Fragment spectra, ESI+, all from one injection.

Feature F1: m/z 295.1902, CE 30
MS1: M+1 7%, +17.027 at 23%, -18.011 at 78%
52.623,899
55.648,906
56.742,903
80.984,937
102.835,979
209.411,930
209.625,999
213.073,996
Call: Best ion formula, uncertain: C17H27O4+. This scan alone may not settle the call. Much of the strong signal is not assigned to this ion. RT 23.9 min.

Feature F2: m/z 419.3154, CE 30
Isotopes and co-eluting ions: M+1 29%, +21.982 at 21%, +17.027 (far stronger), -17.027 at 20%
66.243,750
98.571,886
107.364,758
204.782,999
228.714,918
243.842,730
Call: Best ion formula, uncertain: C26H43O4+. This scan alone may not settle the call. Much of the strong signal is not assigned to this ion. RT 23.9 min.

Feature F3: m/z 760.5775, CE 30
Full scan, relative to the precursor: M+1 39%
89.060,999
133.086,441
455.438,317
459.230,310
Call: Likely formula C38H78O13 ([M+NH4]+, ion C38H82NO13+). RT 23.9 min.
Peaks: 133.086: C6H13O3+; 89.060: C4H9O2+
Ranked candidates for C38H78O13 [M+NH4]+: CCCCCCCCCCCCCCOCCOCCOCCOCCOCCOCCOCCOCCOCCOCCOCCOCCO (18%); CCCCCCCCOCCOCCOCCOCCOCCOCCOCCOCCOCCOCCOCCOCCOCCCCCC (4%); CCCCCCCOCCOCCOCCOCCOCCOCCOCCOCCOCCOCCOCCOCCOCCCCCCC (4%); not listed (74%)

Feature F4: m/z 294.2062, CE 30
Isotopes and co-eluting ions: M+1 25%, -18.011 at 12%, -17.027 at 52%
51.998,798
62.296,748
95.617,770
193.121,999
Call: Best ion formula, uncertain: C17H28NO3+. Much of the strong signal is not assigned to this ion. RT 23.9 min.

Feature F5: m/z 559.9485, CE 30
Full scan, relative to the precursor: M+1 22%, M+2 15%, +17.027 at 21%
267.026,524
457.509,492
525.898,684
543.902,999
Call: Reads as inorganic or metal-containing ion. RT 23.9 min.

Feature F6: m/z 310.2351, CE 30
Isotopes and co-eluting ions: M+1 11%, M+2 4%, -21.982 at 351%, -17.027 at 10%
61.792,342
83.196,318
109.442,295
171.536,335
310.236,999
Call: Ion formula C16H33NNaO3+; adduct and structure open. Another ion of the same compound would help confirm this. Much of the strong signal is not assigned to this ion. RT 23.9 min.

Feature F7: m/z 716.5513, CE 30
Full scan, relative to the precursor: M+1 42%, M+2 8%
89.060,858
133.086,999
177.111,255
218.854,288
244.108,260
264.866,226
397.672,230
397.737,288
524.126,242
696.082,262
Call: Best ion formula, uncertain: C36H78NO12+. RT 23.9 min.
Peaks: 177.111: C8H17O4+; 133.086: C6H13O3+; 89.060: C4H9O2+

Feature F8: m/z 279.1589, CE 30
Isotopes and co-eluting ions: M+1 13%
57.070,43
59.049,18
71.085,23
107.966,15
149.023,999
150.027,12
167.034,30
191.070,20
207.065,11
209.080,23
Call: Tentatively MEHP, CCCCC(CC)COC(=O)c1ccccc1C(=O)O (C16H22O4, [M+H]+). RT 23.9 min.
Peaks: 149.023: C8H5O3+; 57.070: C4H9+
Ranked candidates for C16H22O4 [M+H]+: MEHP, CCCCC(CC)COC(=O)c1ccccc1C(=O)O (66%); Octyl hydrogen phthalate, CCCCCCCCOC(=O)c1ccccc1C(=O)O (4%); not listed (30%)

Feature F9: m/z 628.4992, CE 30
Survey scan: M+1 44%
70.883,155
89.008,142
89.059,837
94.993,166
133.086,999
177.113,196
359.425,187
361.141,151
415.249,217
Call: Best ion formula, uncertain: C32H70NO10+. This scan alone may not settle the call. RT 23.9 min.
Peaks: 133.086: C6H13O3+; 89.059: C4H9O2+
Ranked candidates for C32H66O10 [M+NH4]+: CCCCCCCCCCCCCCOCCOCCOCCOCCOCCOCCOCCOCCOCCO (17%); CCCCCCCOCCOCCOCCOCCOCCOCCOCCOCCOCCOCCCCCCC (6%); CCCCCCCCOCCOCCOCCOCCOCCOCCOCCOCCOCCOCCCCCC (4%); not listed (73%)

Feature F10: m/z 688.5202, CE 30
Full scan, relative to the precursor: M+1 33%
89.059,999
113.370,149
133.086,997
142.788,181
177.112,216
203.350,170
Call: Likely formula C34H70O12 ([M+NH4]+, ion C34H74NO12+). RT 24.0 min.
Peaks: 177.112: C8H17O4+; 133.086: C6H13O3+; 89.059: C4H9O2+
Ranked candidates for C34H70O12 [M+NH4]+: CCCCCCCCCCCCOCCOCCOCCOCCOCCOCCOCCOCCOCCOCCOCCO (36%); CCCCCCCCCCC(C)OCCOCCOCCOCCOCCOCCOCCOCCOCCOCCOCCO (in silico) (4%); not listed (60%)

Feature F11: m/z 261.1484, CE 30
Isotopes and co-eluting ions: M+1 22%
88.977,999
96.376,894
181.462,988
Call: Ion formula C16H21O3+; adduct and structure open. Another ion of the same compound would help confirm this. Much of the strong signal is not assigned to this ion. RT 24.0 min.

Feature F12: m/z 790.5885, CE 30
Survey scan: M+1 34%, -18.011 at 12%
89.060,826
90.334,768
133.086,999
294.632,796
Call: Best ion formula, uncertain: C39H84NO14+. RT 24.0 min.
Peaks: 133.086: C6H13O3+; 89.060: C4H9O2+
Ranked candidates for C39H80O14 [M+NH4]+: CCCCCCCCCCCCCOCCOCCOCCOCCOCCOCCOCCOCCOCCOCCOCCOCCOCCO (20%); CC(C)CCCCCCCCCCOCCOCCOCCOCCOCCOCCOCCOCCOCCOCCOCCOCCOCCO (3%); not listed (77%)

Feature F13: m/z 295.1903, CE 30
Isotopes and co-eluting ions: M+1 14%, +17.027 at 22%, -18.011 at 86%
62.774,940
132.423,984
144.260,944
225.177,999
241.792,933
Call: Best ion formula, uncertain: C17H27O4+. This scan alone may not settle the call. Much of the strong signal is not assigned to this ion. RT 24.0 min.

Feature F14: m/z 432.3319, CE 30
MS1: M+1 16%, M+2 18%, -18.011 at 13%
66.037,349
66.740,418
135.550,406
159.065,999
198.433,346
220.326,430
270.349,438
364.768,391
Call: Ion formula C23H46NO6+; adduct and structure open. This scan alone may not settle the call. Much of the strong signal is not assigned to this ion. RT 24.0 min.

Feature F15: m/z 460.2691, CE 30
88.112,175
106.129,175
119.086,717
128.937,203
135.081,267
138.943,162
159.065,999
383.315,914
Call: Fragments with one fitting formula: 159.065 C7H11O4+, 119.086 C9H11+, 88.112 C5H14N+. No formula scored well. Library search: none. The spectrum may be mixed. RT 24.0 min.

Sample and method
Species: Caenorhabditis elegans
MS platform: Thermo Orbitrap ID-X Tribrid
This injection: method: positive mode lipidomics, C18; time: day 1 adult; genotype: osm-8(dr170) mutant; medium: NGM plates with OP50, 51 mM NaCl; material: whole worms (day 1 adults); sample source: C.Elegans tissue
Study: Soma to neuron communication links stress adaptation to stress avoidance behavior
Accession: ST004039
